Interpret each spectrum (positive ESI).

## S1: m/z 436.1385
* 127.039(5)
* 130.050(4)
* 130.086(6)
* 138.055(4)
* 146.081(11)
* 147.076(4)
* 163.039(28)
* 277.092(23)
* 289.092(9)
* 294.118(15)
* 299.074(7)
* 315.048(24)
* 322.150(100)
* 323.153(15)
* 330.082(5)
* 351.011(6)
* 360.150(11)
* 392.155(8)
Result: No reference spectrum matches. Tentative formulas, best first: C16H26N3O9S+, score 0.36. By mass alone: 146.081 C6H12NO3+.

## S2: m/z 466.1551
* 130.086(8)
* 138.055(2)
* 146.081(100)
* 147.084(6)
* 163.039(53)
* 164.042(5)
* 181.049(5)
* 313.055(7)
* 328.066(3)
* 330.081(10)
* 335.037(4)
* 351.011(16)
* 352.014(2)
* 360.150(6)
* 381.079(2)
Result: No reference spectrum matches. No formula scored well. By mass alone: 146.081 C6H12NO3+.

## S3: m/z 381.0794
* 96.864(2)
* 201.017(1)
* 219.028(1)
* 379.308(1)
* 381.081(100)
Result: Ion formula probably C15H18NaO10+.
